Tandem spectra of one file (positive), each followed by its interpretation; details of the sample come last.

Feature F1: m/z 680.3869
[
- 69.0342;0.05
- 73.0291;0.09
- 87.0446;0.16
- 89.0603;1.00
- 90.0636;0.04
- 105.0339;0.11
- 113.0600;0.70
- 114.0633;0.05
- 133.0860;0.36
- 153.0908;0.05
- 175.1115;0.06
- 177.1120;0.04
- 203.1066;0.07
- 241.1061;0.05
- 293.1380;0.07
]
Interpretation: Small ions: 113.0600 C6H9O2+, 89.0603 C4H9O2+, 87.0446 C4H7O2+, 73.0291 C3H5O2+, 69.0342 C4H5O+. Often a marker: 89.0603 (polyethylene glycol unit); isomers are possible. Eluted at 653 s.

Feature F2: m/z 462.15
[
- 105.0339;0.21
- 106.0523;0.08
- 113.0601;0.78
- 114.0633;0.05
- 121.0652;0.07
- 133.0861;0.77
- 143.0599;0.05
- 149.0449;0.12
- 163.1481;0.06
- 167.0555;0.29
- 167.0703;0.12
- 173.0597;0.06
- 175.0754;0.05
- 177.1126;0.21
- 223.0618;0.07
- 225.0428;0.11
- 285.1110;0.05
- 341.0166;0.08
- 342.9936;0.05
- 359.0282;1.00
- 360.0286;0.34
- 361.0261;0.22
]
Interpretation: Reads as siloxane background ion. (p = 0.95). Eluted at 665 s.

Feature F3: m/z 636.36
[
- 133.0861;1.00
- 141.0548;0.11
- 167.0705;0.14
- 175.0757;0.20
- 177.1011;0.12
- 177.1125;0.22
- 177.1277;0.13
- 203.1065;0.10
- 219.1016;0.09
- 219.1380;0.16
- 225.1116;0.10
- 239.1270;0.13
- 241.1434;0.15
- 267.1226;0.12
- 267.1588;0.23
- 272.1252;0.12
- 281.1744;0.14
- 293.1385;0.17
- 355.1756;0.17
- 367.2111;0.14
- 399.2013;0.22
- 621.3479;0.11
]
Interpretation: No confident match or formula. Eluted at 659 s.

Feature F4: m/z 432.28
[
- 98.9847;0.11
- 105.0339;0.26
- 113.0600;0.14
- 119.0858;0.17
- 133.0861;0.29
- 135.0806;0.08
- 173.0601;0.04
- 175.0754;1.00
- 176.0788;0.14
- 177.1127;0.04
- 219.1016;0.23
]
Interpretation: Small ions: 119.0858 C9H11+, 113.0600 C6H9O2+. Eluted at 658 s.

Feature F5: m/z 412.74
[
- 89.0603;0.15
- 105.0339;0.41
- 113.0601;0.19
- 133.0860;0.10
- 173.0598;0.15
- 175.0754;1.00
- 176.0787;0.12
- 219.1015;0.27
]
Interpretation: Small ions: 113.0601 C6H9O2+, 89.0603 C4H9O2+. Often a marker: 89.0603 (polyethylene glycol unit); isomers are possible. Eluted at 649 s.

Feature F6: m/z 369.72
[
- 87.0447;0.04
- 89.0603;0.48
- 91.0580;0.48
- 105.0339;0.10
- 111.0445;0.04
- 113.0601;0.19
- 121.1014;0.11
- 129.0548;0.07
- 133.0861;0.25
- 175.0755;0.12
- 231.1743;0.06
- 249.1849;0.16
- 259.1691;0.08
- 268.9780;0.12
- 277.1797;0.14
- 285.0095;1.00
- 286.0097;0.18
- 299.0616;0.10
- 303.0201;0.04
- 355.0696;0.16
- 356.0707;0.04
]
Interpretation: Reads as siloxane background ion. (p = 0.95). Eluted at 666 s.

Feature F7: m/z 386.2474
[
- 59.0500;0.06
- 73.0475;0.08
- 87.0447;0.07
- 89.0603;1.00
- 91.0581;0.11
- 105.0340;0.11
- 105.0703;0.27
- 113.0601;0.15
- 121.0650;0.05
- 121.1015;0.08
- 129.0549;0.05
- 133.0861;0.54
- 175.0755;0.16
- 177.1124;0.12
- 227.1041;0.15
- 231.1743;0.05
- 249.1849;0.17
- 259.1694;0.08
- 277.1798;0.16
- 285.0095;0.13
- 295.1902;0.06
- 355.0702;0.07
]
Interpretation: Small ions: 121.1015 C9H13+, 113.0601 C6H9O2+, 105.0703 C8H9+, 89.0603 C4H9O2+, 87.0447 C4H7O2+, 59.0500 C3H7O+. Often a marker: 89.0603 (polyethylene glycol unit); isomers are possible. Eluted at 666 s.

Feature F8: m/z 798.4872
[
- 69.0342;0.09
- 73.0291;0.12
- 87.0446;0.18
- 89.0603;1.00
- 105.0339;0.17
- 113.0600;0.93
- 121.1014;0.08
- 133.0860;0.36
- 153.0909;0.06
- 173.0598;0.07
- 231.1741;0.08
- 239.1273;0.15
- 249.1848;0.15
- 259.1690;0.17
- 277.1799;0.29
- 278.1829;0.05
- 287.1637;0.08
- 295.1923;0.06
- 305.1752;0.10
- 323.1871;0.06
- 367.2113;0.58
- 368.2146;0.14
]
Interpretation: Small ions: 121.1014 C9H13+, 113.0600 C6H9O2+, 89.0603 C4H9O2+, 87.0446 C4H7O2+, 73.0291 C3H5O2+, 69.0342 C4H5O+. Often a marker: 89.0603 (polyethylene glycol unit); isomers are possible. Eluted at 655 s.

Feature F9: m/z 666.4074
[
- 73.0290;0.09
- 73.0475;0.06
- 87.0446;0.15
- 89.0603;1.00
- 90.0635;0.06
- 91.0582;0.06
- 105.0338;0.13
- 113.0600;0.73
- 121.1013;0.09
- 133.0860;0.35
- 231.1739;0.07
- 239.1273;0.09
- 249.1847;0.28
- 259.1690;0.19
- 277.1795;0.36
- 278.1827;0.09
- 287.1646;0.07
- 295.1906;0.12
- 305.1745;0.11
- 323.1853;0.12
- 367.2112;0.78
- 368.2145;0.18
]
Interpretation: Small ions: 121.1013 C9H13+, 113.0600 C6H9O2+, 89.0603 C4H9O2+, 87.0446 C4H7O2+, 73.0290 C3H5O2+. Often a marker: 89.0603 (polyethylene glycol unit); isomers are possible. Eluted at 648 s.

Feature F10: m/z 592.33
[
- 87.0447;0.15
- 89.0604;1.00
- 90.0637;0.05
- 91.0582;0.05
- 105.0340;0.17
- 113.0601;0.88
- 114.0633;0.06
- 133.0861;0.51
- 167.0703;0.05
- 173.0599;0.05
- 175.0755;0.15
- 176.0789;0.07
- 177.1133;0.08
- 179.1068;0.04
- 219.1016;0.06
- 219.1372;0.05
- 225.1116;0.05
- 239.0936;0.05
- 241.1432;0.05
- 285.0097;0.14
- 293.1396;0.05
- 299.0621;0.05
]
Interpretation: Small ions: 113.0601 C6H9O2+, 89.0604 C4H9O2+, 87.0447 C4H7O2+. Often a marker: 89.0604 (polyethylene glycol unit); isomers are possible. Eluted at 666 s.

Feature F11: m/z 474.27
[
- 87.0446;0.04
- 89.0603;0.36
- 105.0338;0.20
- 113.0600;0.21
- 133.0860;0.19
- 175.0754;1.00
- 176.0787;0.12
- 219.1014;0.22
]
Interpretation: Small ions: 113.0600 C6H9O2+, 89.0603 C4H9O2+. Often a marker: 89.0603 (polyethylene glycol unit); isomers are possible. Eluted at 646 s.

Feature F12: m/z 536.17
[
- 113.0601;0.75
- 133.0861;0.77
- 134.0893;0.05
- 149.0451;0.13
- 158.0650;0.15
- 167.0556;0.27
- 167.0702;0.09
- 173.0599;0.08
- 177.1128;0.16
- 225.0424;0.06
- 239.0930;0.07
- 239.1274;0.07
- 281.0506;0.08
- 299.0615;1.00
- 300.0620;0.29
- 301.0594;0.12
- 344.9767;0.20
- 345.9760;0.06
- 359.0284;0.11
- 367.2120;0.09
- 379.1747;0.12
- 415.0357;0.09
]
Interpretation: Reads as siloxane background ion. (p = 0.95). Eluted at 663 s.

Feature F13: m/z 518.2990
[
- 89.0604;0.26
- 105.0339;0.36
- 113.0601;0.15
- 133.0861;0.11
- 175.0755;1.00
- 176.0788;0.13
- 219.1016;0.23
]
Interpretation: Small ions: 113.0601 C6H9O2+, 89.0604 C4H9O2+. Often a marker: 89.0604 (polyethylene glycol unit); isomers are possible. Eluted at 661 s.

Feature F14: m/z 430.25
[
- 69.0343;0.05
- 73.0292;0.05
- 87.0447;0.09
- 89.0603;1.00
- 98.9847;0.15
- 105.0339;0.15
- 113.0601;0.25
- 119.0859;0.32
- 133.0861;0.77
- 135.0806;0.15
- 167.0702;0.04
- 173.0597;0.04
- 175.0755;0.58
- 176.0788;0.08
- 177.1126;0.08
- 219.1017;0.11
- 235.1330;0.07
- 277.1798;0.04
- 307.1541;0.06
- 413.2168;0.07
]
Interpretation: Small ions: 119.0859 C9H11+, 113.0601 C6H9O2+, 89.0603 C4H9O2+, 87.0447 C4H7O2+, 73.0292 C3H5O2+. Often a marker: 89.0603 (polyethylene glycol unit); isomers are possible. Eluted at 667 s.

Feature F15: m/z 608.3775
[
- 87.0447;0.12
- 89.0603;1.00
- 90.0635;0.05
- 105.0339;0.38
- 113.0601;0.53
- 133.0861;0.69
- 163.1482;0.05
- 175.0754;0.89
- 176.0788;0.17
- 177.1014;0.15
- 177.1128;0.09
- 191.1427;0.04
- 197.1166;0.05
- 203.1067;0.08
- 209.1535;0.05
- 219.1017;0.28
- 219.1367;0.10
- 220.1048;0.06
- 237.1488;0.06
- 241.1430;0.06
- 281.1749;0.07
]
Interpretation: Small ions: 113.0601 C6H9O2+, 89.0603 C4H9O2+, 87.0447 C4H7O2+. Often a marker: 89.0603 (polyethylene glycol unit); isomers are possible. Eluted at 657 s.

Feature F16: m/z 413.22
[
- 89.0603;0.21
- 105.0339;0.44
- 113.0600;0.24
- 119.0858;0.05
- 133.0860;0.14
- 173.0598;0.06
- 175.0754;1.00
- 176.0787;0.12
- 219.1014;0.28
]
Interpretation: Small ions: 119.0858 C9H11+, 113.0600 C6H9O2+, 89.0603 C4H9O2+. Often a marker: 89.0603 (polyethylene glycol unit); isomers are possible. Eluted at 653 s.

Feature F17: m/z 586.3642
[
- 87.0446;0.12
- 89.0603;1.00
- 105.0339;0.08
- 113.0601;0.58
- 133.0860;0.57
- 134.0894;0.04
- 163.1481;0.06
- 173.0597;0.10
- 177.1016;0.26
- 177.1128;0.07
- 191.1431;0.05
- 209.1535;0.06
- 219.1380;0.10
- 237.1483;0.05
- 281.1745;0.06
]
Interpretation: Small ions: 113.0601 C6H9O2+, 89.0603 C4H9O2+, 87.0446 C4H7O2+. Often a marker: 89.0603 (polyethylene glycol unit); isomers are possible. Eluted at 656 s.

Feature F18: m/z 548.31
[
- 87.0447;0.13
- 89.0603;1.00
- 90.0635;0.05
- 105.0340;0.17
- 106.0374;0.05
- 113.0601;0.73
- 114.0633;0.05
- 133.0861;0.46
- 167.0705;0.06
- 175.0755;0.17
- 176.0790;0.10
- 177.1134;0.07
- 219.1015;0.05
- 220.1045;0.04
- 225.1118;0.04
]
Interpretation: Small ions: 113.0601 C6H9O2+, 89.0603 C4H9O2+, 87.0447 C4H7O2+. Often a marker: 89.0603 (polyethylene glycol unit); isomers are possible. Eluted at 665 s.

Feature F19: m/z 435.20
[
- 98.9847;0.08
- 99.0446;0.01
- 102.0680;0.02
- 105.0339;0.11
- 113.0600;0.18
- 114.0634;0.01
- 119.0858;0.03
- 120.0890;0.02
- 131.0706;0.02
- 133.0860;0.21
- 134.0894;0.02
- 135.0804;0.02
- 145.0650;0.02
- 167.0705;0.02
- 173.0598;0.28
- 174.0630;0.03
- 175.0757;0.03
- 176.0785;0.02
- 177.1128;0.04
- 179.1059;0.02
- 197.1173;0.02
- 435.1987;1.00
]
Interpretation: Small ions: 131.0706 C6H11O3+, 119.0858 C9H11+, 113.0600 C6H9O2+. Eluted at 648 s.

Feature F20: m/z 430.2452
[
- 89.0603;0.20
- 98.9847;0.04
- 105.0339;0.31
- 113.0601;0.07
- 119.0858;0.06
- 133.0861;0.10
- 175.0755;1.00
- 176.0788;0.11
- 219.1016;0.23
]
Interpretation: Small ions: 119.0858 C9H11+, 113.0601 C6H9O2+, 89.0603 C4H9O2+. Often a marker: 89.0603 (polyethylene glycol unit); isomers are possible. Eluted at 656 s.

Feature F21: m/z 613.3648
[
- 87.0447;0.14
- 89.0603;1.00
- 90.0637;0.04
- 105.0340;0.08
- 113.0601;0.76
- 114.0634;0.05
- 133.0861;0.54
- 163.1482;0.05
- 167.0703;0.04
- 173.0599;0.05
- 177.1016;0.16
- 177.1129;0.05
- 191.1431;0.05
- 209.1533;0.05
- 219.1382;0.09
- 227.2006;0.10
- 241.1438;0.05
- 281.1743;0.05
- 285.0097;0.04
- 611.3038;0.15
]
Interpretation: Small ions: 113.0601 C6H9O2+, 89.0603 C4H9O2+, 87.0447 C4H7O2+. Often a marker: 89.0603 (polyethylene glycol unit); isomers are possible. Eluted at 660 s.

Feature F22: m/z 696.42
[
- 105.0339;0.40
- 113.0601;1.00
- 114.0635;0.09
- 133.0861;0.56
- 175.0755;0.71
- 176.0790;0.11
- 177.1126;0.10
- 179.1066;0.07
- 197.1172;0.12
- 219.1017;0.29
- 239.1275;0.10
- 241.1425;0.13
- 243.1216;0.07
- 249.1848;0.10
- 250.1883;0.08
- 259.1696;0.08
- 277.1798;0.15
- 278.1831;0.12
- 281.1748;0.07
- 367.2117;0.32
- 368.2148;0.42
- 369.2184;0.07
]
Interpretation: Small ions: 113.0601 C6H9O2+. Eluted at 660 s.

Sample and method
Species: Theonella swinhoei
Acquired on: Q Exactive
Preparation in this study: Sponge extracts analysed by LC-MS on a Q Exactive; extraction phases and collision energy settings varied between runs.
Project: Theonella swinhoei (white chemotype)
